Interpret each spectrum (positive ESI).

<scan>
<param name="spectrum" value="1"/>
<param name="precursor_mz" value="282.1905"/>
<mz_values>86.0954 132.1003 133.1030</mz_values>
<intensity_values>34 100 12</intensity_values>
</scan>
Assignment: Best ion formula, uncertain: C12H28NO6+. This scan alone may not settle the call. Eluted at 31 s.

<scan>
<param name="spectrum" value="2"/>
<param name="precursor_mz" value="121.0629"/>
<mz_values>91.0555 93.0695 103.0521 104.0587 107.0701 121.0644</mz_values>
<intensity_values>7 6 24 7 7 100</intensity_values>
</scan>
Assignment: The ion is C8H9O+. Eluted at 31 s.

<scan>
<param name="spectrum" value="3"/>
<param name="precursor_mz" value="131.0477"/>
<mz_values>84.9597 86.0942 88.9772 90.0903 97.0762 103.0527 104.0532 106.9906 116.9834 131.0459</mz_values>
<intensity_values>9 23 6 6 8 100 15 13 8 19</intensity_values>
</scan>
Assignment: Mass differences fit CO to 103.0527. No formula scored well. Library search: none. Eluted at 42 s.

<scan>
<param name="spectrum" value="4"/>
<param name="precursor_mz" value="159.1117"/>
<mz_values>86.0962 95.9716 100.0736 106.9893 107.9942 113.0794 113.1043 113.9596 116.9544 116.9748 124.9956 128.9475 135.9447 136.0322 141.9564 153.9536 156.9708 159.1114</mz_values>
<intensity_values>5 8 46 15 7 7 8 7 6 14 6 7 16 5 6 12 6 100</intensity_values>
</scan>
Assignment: Best ion formula, uncertain: C7H15N2O2+. This scan alone may not settle the call. Eluted at 43 s.

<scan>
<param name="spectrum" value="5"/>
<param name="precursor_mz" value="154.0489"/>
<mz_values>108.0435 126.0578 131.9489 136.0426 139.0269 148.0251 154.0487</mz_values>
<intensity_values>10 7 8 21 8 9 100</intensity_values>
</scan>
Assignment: Best ion formula, uncertain: C7H8NO3+. Eluted at 45 s.

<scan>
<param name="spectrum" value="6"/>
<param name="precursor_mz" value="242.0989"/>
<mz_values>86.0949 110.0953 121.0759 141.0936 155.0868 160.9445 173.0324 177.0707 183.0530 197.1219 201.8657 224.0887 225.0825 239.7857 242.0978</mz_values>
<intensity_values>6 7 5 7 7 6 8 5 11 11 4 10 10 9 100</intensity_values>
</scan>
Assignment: Best ion formula, uncertain: C9H17NNaO5+. This ion alone may not settle the call. Eluted at 49 s.

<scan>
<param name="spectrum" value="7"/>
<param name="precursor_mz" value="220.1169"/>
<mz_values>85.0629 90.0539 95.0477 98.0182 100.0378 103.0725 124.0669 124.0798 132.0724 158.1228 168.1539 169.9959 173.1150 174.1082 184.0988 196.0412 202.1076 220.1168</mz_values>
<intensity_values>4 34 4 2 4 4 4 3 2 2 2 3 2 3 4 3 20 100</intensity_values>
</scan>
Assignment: [M+H]+ of C9H17NO5; best candidate, uncertain: pantothenic acid, CC(C)(CO)C(O)C(=O)NCCC(=O)O. Eluted at 50 s.
Ranked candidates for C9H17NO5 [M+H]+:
0.58 pantothenic acid, CC(C)(CO)C(O)C(=O)NCCC(=O)O
0.42 other
Peaks:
220.1168 C9H18NO5+ (precursor)
202.1076 C9H16NO4+
90.0539 C3H8NO2+

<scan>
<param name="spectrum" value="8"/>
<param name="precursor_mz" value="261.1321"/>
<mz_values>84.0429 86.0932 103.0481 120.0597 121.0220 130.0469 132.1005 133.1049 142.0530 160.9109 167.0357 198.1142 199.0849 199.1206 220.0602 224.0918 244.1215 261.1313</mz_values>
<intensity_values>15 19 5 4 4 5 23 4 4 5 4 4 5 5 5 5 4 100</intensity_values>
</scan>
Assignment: Best ion formula, uncertain: C10H22NaO6+. This ion alone may not settle the call. Eluted at 101 s.

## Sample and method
Sample origin: Homo sapiens
Instrument: maXis impact HD
Run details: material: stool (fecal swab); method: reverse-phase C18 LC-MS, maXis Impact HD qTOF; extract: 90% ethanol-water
Project: American Gut Phase 1 - Metabolomics
Accession: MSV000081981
